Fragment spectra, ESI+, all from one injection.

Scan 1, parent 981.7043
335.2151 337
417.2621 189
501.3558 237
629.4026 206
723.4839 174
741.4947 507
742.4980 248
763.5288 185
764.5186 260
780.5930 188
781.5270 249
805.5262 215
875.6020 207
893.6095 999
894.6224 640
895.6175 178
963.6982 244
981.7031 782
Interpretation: Neutral losses: H2O to 963.6982. Formula: undetermined. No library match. Elutes at 554 s.

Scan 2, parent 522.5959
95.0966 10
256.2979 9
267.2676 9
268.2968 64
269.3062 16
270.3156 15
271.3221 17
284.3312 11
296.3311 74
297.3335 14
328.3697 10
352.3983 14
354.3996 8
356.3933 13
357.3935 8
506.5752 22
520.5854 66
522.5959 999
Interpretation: Ion formula C36H76N+; adduct and structure open. Elutes at 564 s.

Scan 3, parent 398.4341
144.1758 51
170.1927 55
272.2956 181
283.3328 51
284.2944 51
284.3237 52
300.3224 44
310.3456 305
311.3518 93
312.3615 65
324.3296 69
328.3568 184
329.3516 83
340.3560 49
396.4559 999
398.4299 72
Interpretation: Ion formula probably C26H56NO+. This scan alone may not settle the call. Elutes at 568 s.

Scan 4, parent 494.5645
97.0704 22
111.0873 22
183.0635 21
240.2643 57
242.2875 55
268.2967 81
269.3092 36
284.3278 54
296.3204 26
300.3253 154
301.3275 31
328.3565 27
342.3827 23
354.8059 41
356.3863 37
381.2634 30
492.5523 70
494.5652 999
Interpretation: Ion formula probably C34H72N+. Elutes at 571 s.

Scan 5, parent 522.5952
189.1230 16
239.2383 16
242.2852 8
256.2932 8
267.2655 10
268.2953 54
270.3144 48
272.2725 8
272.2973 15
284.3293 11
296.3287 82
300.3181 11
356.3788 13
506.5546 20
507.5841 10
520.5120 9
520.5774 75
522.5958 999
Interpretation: Ion formula probably C36H76N+. Elutes at 566 s.

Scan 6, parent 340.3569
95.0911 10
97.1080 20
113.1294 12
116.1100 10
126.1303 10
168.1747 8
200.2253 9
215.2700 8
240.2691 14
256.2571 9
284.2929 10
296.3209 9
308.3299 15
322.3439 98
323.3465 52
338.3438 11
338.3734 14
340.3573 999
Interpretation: Ion formula C22H46NO+; adduct and structure open. Elutes at 566 s.

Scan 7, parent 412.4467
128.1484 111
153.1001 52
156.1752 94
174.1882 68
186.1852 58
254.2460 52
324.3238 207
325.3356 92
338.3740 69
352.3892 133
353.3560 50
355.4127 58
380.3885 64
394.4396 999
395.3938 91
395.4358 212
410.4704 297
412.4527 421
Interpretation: Neutral losses: H2O to 394.4396. By mass alone: 156.1752 C10H22N+. Formula: undetermined. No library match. Elutes at 572 s.

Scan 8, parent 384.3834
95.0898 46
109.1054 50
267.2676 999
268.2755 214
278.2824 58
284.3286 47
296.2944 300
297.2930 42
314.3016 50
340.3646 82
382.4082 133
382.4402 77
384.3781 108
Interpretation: C24H50NO2+; most likely C24H49NO2 as [M+H]+. No structure assigned. Confidence 0.73. Elutes at 557 s.
Peak assignments: m/z 296.2944 C19H38NO+ loss of C5H12O; m/z 267.2676 C18H35O+
Possible structures for C24H49NO2 [M+H]+ (probability): 4-methyl-2-(octadecylamino)pentanoic acid, CCCCCCCCCCCCCCCCCCNC(CC(C)C)C(=O)O: 0.11; CCCCCCCCCCCCCCCCCC(=O)NCCCCCCO (in silico): 0.05; 3-methyl-2-(octadecylamino)pentanoic acid, CCCCCCCCCCCCCCCCCCNC(C(=O)O)C(C)CC: 0.03; something else: 0.81

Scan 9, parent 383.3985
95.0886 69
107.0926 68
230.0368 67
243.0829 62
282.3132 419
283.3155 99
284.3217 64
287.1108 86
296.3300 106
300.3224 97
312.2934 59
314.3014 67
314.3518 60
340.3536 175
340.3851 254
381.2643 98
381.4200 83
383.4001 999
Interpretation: Ion formula probably C24H51N2O+. This scan alone may not settle the call. Elutes at 572 s.

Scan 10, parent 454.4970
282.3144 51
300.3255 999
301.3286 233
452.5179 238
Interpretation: Ion formula probably C30H64NO+. Confidence 0.81. Elutes at 558 s.
Peak assignments: m/z 300.3255 C19H42NO+

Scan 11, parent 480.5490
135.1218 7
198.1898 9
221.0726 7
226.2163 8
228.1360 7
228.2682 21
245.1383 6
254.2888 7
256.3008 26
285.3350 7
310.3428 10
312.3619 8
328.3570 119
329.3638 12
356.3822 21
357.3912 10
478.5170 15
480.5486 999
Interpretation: Ion formula probably C33H70N+. This scan alone may not settle the call. Elutes at 548 s.

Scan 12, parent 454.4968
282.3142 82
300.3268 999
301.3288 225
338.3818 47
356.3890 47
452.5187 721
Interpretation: Ion formula probably C30H64NO+. Confidence 0.81. Elutes at 594 s.
Peak assignments: m/z 356.3890 C23H50NO+ loss of C7H14; m/z 338.3818 C23H48N+; m/z 300.3268 C19H42NO+

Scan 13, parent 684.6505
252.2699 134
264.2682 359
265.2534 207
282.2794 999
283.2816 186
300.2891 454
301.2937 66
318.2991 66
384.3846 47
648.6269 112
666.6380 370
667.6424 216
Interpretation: A weak lead: Cer 42:0;O4, C42H85NO5, [M+H]+. Confidence 0.53. Elutes at 549 s.
Peak assignments: m/z 666.6380 C42H84NO4+ loss of H2O; m/z 384.3846 C24H50NO2+; m/z 300.2891 C18H38NO2+; m/z 282.2794 C18H36NO+; m/z 265.2534 C18H33O+; m/z 264.2682 C18H34N+; m/z 252.2699 C17H34N+

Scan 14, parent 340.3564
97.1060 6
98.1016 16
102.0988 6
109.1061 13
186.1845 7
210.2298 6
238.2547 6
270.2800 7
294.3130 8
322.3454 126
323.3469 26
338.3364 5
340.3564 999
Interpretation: Ion formula C22H46NO+; adduct and structure open. This scan alone may not settle the call. Elutes at 562 s.

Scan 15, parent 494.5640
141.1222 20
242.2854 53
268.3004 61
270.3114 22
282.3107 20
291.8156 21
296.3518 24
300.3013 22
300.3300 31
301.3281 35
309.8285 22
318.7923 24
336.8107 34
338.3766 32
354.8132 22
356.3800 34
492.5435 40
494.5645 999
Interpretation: Ion formula probably C34H72N+. Elutes at 574 s.

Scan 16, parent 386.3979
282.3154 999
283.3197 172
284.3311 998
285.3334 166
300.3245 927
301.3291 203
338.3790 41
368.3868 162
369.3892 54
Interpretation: Ion formula probably C24H52NO2+. Another ion of the same compound would help confirm this. Confidence 0.66. Elutes at 564 s.
Peak assignments: m/z 338.3790 C23H48N+ loss of CH4O2; m/z 284.3311 C19H42N+; m/z 282.3154 C19H40N+

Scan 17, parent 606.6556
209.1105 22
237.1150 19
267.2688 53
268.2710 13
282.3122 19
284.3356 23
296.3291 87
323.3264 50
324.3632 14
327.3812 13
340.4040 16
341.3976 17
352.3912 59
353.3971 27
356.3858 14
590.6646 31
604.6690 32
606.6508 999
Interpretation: Reads as siloxane background ion. This scan alone may not settle the call. Confidence 0.93. Elutes at 597 s.

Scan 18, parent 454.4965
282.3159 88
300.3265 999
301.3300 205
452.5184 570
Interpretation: Ion formula probably C30H64NO+. Confidence 0.81. Elutes at 546 s.
Peak assignments: m/z 300.3265 C19H42NO+; m/z 282.3159 C19H40N+

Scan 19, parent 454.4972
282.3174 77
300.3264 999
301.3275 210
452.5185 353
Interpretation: Ion formula probably C30H64NO+. Confidence 0.81. Elutes at 548 s.
Peak assignments: m/z 300.3264 C19H42NO+; m/z 282.3174 C19H40N+

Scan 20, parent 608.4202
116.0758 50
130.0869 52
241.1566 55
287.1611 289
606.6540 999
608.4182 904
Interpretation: Ion formula probably C36H60NNaO3P+. Another ion of the same compound would help confirm this. Elutes at 581 s.

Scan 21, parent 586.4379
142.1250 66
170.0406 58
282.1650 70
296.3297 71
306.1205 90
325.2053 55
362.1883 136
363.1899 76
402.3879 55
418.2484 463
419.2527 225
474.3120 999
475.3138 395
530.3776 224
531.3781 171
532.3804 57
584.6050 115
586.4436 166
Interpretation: Ion formula probably C36H61NO3P+. This scan alone may not settle the call. Elutes at 582 s.

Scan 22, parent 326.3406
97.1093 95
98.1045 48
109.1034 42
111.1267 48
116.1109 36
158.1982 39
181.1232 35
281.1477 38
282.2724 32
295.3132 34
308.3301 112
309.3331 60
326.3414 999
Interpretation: Ion formula probably C21H44NO+. Elutes at 553 s.

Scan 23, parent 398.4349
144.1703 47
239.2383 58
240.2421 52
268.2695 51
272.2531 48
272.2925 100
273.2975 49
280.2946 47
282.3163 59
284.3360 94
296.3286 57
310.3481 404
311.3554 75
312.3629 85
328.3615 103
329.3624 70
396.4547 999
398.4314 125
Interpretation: Ion formula probably C26H56NO+. Elutes at 567 s.

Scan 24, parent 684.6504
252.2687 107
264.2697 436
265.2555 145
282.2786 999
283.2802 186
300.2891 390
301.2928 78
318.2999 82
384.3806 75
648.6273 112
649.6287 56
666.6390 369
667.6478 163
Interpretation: A weak lead: Cer 42:0;O4, C42H85NO5, [M+H]+. Confidence 0.53. Elutes at 550 s.
Peak assignments: m/z 666.6390 C42H84NO4+ loss of H2O; m/z 318.2999 C18H40NO3+; m/z 300.2891 C18H38NO2+; m/z 282.2786 C18H36NO+; m/z 265.2555 C18H33O+; m/z 264.2697 C18H34N+; m/z 252.2687 C17H34N+

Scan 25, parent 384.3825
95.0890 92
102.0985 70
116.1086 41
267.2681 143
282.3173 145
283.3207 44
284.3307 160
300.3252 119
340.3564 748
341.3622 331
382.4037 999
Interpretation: Ion formula C24H50NO2+; adduct and structure open. This scan alone may not settle the call. Elutes at 559 s.

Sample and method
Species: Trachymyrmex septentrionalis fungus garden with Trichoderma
Acquired on: impact
Study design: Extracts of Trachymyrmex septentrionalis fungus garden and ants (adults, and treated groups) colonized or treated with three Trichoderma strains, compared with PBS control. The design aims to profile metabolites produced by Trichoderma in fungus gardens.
This injection: extract: dichloromethane-methanol 2:1; material: fungus garden; treatment: Trichoderma sp. JKS1879
Title: Trachymyrmex septentrionalis fungus garden colonized with Trichoderma sp JKS1879 JKS1921 and JKS1884
Accession: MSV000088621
